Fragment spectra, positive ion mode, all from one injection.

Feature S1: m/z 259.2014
strong (>30%): 70.0654 [C4H8N+] 115.0866 [C5H11N2O+] 116.0705 [C5H10NO2+] 172.0966 [C8H14NO3+ loss of C5H13N] 203.1503 259.2021 [C13H27N2O3+ precursor]
medium (5-30%): 71.0494 [C4H7O+] 71.0607 [C3H7N2+] 72.0811 [C4H10N+] 74.0603 [C3H8NO+] 84.0809 [C5H10N+] 88.0870 113.0710 [C5H9N2O+] 126.0914 [C7H12NO+] 128.1070 [C7H14NO+] 130.0863 [C6H12NO2+] 141.1022 [C7H13N2O+] 153.1022 158.0924 158.1287 171.1128 [C8H15N2O2+ loss of C5H12O] 189.1232 [C8H17N2O3+ loss of C5H10] 214.1187 242.1498
Best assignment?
Ion formula probably C13H27N2O3+. RT = 26 s

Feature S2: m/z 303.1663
strong (>30%): 110.0713 [C5H8N3+] 303.1665 [C12H23N4O5+ precursor]
medium (5-30%): 70.0654 [C4H8N+] 116.0706 [C5H10NO2+] 156.0768 [C6H10N3O2+] 203.1502 [C8H19N4O2+] 257.1394 285.1340
weak (<5%): 115.0866 [C5H11N2O+] 138.0661 [C6H8N3O+]
Annotation?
Ion formula probably C12H23N4O5+. This ion alone may not settle the call. RT = 26 s

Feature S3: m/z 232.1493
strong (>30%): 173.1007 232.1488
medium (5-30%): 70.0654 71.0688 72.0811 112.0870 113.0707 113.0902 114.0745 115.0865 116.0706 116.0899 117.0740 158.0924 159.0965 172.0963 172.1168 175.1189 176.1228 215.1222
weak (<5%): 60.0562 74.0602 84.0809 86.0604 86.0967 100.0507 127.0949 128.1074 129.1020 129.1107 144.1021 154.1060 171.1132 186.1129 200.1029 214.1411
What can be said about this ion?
Neutral losses: NH3 to 215.1222. Fragments with one fitting formula: 129.1020 C6H13N2O+, 128.1074 C7H14NO+, 115.0865 C5H11N2O+, 113.0707 C5H9N2O+, 112.0870 C5H10N3+, 100.0507 C3H6N3O+, 86.0967 C5H12N+, 86.0604 C4H8NO+, 84.0809 C5H10N+, 74.0602 C3H8NO+, 72.0811 C4H10N+, 70.0654 C4H8N+. Commonly read as 70.0654 (proline immonium), though other structures fit. RT = 27 s

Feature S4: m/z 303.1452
strong (>30%): 110.0713 [C5H8N3+]
medium (5-30%): 70.0654 [C4H8N+] 156.0767 [C6H10N3O2+] 203.1504 285.1344 [C15H17N4O2+ loss of H2O]
weak (<5%): 115.0866 [C5H11N2O+] 116.0705 [C5H10NO2+] 138.0664 [C6H8N3O+] 257.1400 [C14H17N4O+ loss of CH2O2]
Best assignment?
[M+H]+ of C15H18N4O3; a weak lead is Histidinyl-Phenylalanine, NC(Cc1cnc[nH]1)C(=O)NC(Cc1ccccc1)C(=O)O or something close to it. Class: Carboxylic acids and derivatives. RT = 28 s.
Chance of each structure for C15H18N4O3 [M+H]+: 0.17 Histidinyl-Phenylalanine, NC(Cc1cnc[nH]1)C(=O)NC(Cc1ccccc1)C(=O)O; 0.05 Phe-his, NC(Cc1ccccc1)C(=O)NC(Cc1cnc[nH]1)C(=O)O; 0.78 other

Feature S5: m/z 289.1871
strong (>30%): 60.0561 70.0655 [C4H8N+] 116.0707 [C5H10NO2+] 130.0863 [C6H12NO2+] 175.1190 [C6H15N4O2+] 189.1346 [C7H17N4O2+] 212.0917 254.1134 289.1862 [C12H25N4O4+ precursor]
medium (5-30%): 69.0702 [C5H9+] 71.0495 [C4H7O+] 72.0810 [C4H10N+] 84.0810 [C5H10N+] 98.0600 [C5H8NO+] 112.0871 [C5H10N3+] 114.0914 114.1027 [C5H12N3+] 115.0868 [C5H11N2O+] 130.0973 [C5H12N3O+] 140.0818 [C6H10N3O+] 146.0813 [C6H12NO3+] 152.0707 [C8H10NO2+] 158.0926 [C6H12N3O2+] 168.1382 [C10H18NO+] 172.1082 [C7H14N3O2+] 176.1220 197.0926 [C9H13N2O3+ loss of C3H12N2O] 203.1503 [C8H19N4O2+ loss of C4H6O2] 211.1437 [C11H19N2O2+ loss of CH6N2O2] 212.1267 [C9H16N4O2+•] 226.1188 [C10H16N3O3+ loss of C2H9NO] 229.1183 [C10H17N2O4+ loss of C2H8N2] 230.1025 254.1496 [C12H20N3O3+ loss of H2O + NH3] 271.1768 [C12H23N4O3+ loss of H2O] 272.1798
Annotation?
C12H25N4O4+; most likely C12H24N4O4 as [M+H]+. No structure assigned. Class: Carboxylic acids and derivatives. RT = 28 s.
Chance of each structure for C12H24N4O4 [M+H]+: 0.16 CCCC(O)CC(=O)NC(CCCNC(=N)N)C(=O)O (in silico); 0.84 other

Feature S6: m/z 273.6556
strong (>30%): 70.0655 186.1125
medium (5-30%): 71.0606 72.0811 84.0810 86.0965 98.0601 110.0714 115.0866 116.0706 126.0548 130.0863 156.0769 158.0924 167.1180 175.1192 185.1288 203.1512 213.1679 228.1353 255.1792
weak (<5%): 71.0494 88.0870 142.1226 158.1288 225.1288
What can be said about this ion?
Fragments with one fitting formula: 72.0811 C4H10N+, 71.0606 C3H7N2+, 70.0655 C4H8N+. Commonly read as 70.0655 (proline immonium), though other structures fit. RT = 30 s

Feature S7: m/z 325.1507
strong (>30%): 151.0390 [C8H7O3+] 325.1505 [C14H21N4O5+ precursor]
medium (5-30%): 70.0655 [C4H8N+] 112.0869 [C5H10N3+] 158.0924 [C6H12N3O2+] 308.1241 [C14H18N3O5+ loss of NH3]
weak (<5%): 175.1192 [C6H15N4O2+] 265.1182 [C13H17N2O4+ loss of CH4N2O]
Which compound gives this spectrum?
Likely herdmanine G, COc1cc(C(=O)NC(CCCNC(=N)N)C(=O)O)ccc1O or a close isomer (C14H20N4O5, [M+H]+). Class: Carboxylic acids and derivatives. RT = 32 s.
Chance of each structure for C14H20N4O5 [M+H]+: 0.20 herdmanine G, COc1cc(C(=O)NC(CCCNC(=N)N)C(=O)O)ccc1O; 0.06 COc1cc(C(=O)NC(=N)NCCCC(N)C(=O)O)ccc1O; 0.74 other

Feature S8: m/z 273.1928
strong (>30%): 84.0809 [C5H10N+] 130.0863 [C6H12NO2+] 273.1905 [C12H25N4O3+ precursor]
medium (5-30%): 57.0704 [C4H9+] 60.0812 [C3H10N+] 70.0655 [C4H8N+] 85.0649 [C5H9O+] 86.0965 [C5H12N+] 102.0913 [C5H12NO+] 170.1539 [C10H20NO+] 186.1124 [C9H16NO3+ loss of C3H9N3] 189.1597 [C9H21N2O2+ loss of C3H4N2O] 214.1437 [C11H20NO3+ loss of CH5N3]
weak (<5%): 115.0867 [C5H11N2O+] 168.1385 [C10H18NO+] 196.1333 [C11H18NO2+ loss of CH7N3O]
Which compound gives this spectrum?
C12H25N4O3+; most likely C12H24N4O3 as [M+H]+. No structure assigned. Class: Carboxylic acids and derivatives. This scan alone may not settle the call. RT = 33 s.
Chance of each structure for C12H24N4O3 [M+H]+: 0.07 CCCC(=O)NC(CCCNC(=NC)NC)C(=O)O; 0.03 CCCC(=O)NC(CCCNC(=N)N(C)C)C(=O)O (in silico); 0.90 other

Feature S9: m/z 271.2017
strong (>30%): 83.0493 [C5H7O+] 271.2017 [C14H27N2O3+ precursor]
medium (5-30%): 60.0813 [C3H10N+] 84.0809 [C5H10N+] 130.0863 [C6H12NO2+] 189.1598 [C9H21N2O2+ loss of C5H6O] 212.1282 [C11H18NO3+ loss of C3H9N]
weak (<5%): 55.0547 [C4H7+] 70.0655 [C4H8N+] 86.0966 [C5H12N+] 166.1225 [C10H16NO+] 168.1384 [C10H18NO+] 184.0967 [C9H14NO3+ loss of C5H13N]
Best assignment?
Ion formula probably C14H27N2O3+. RT = 34 s

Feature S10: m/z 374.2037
strong (>30%): 87.0554 [C3H7N2O+] 132.0767 [C4H10N3O2+] 209.0556 226.0823 [C9H12N3O4+] 243.1092 [C9H15N4O4+]
medium (5-30%): 70.0291 [C3H4NO+] 84.0445 [C4H6NO+] 84.0810 [C5H10N+] 86.0964 [C5H12N+] 98.0236 [C4H4NO2+] 101.0710 [C4H9N2O+] 110.0714 [C5H8N3+] 115.0503 [C4H7N2O2+] 118.0865 [C5H12NO2+] 167.0451 [C7H7N2O3+] 169.0610 [C7H9N2O3+] 181.0608 [C8H9N2O3+] 184.0714 [C7H10N3O3+] 197.1292 [C10H17N2O2+] 198.0874 [C8H12N3O3+] 215.1139 [C8H15N4O3+] 242.1500 [C11H20N3O3+] 243.1325 257.1605 [C11H21N4O3+] 277.1183 [C14H17N2O4+ loss of CH11N3O2] 281.1133 [C13H17N2O5+ loss of C2H11N3O] 293.1607 [C14H21N4O3+ loss of CH7NO3] 294.1453 [C14H20N3O4+ loss of CH8N2O2] 298.1402 [C13H20N3O5+ loss of C2H8N2O] 323.1232 339.1659 [C15H23N4O5+ loss of H2O + NH3] 340.1498
weak (<5%): 132.1020 [C6H14NO2+] 198.1104 209.1030 [C9H13N4O2+] 357.1765 [C15H25N4O6+ loss of NH3]
Annotation?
[M+H]+ of C15H27N5O6; a weak lead is Asn-Gln-Ile, CCC(C)C(NC(=O)C(CCC(N)=O)NC(=O)C(N)CC(N)=O)C(=O)O or something close to it. Class: Polypeptides. RT = 35 s.
Chance of each structure for C15H27N5O6 [M+H]+: 0.20 Asn-Gln-Ile, CCC(C)C(NC(=O)C(CCC(N)=O)NC(=O)C(N)CC(N)=O)C(=O)O; 0.11 Asn-Gln-Leu, CC(C)CC(NC(=O)C(CCC(N)=O)NC(=O)C(N)CC(N)=O)C(=O)O; 0.69 other

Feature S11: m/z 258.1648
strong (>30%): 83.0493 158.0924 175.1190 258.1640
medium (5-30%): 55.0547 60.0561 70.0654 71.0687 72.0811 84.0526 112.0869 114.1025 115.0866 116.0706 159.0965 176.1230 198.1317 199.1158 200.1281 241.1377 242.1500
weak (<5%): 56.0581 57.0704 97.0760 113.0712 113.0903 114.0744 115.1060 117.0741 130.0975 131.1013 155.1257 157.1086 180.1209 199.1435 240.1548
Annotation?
Neutral losses: NH3 to 241.1377. Fragments with one fitting formula: 130.0975 C5H12N3O+, 115.0866 C5H11N2O+, 114.1025 C5H12N3+, 113.0712 C5H9N2O+, 112.0869 C5H10N3+, 97.0760 C5H9N2+, 83.0493 C5H7O+, 72.0811 C4H10N+, 70.0654 C4H8N+, 57.0704 C4H9+, 55.0547 C4H7+. Commonly read as 70.0654 (proline immonium), though other structures fit. RT = 36 s

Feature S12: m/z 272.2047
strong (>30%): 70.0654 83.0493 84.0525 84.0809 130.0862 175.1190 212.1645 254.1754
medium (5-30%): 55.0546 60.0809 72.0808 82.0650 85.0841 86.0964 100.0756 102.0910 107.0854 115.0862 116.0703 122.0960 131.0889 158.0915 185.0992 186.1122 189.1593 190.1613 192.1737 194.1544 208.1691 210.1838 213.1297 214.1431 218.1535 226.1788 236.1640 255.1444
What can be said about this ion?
Ion formula probably C14H27N2O3+. What was isolated is the M+1 isotope of that ion. RT = 37 s

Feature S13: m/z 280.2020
strong (>30%): 84.0809 [C5H10N+] 130.0863 [C6H12NO2+]
medium (5-30%): 70.0654 [C4H8N+] 72.0812 [C4H10N+] 112.0869 [C5H10N3+] 113.0708 [C5H9N2O+] 116.0706 [C5H10NO2+] 117.0740 120.0808 [C8H10N+] 123.0552 [C6H7N2O+] 124.0394 [C6H6NO2+] 136.0755 [C8H10NO+] 137.0794 151.1231 [C9H15N2+] 175.0864 177.1027 [C10H13N2O+] 220.1085 221.0922 234.1123 262.1074 263.1139 280.2017 [C15H26N3O2+ precursor]
weak (<5%): 135.0553 [C7H7N2O+] 174.1028
Identity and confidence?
Ion formula probably C15H26N3O2+. RT = 38 s

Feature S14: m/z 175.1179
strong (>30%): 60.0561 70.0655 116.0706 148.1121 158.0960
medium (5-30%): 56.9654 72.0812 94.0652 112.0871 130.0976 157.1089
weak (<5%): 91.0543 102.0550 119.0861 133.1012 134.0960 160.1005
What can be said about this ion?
Neutral losses: CH3NO to 130.0976. Fragments with one fitting formula: 130.0976 C5H12N3O+, 116.0706 C5H10NO2+, 112.0871 C5H10N3+, 72.0812 C4H10N+, 70.0655 C4H8N+. Commonly read as 70.0655 (proline immonium), though other structures fit. RT = 40 s

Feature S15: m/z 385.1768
strong (>30%): 148.0038 385.1771 [C16H30N2NaO5S+ precursor]
medium (5-30%): 220.1700 [C14H22NO+] 238.1801 [C14H24NO2+] 260.1622 [C14H23NNaO2+] 367.1664 [C16H28N2NaO4S+ loss of H2O]
weak (<5%): 219.7925 259.1771 [C14H24N2NaO+] 294.1904
Best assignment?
Ion formula probably C16H30N2NaO5S+. RT = 40 s

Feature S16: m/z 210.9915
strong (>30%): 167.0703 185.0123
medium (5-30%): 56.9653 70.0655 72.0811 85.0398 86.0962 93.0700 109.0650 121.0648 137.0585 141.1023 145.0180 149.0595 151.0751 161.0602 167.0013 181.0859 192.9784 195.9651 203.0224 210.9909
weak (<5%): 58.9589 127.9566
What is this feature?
Neutral losses: CO2 to 167.0013. RT = 43 s

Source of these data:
Source given for the study: environmental samples
MS platform: Q Exactive
Study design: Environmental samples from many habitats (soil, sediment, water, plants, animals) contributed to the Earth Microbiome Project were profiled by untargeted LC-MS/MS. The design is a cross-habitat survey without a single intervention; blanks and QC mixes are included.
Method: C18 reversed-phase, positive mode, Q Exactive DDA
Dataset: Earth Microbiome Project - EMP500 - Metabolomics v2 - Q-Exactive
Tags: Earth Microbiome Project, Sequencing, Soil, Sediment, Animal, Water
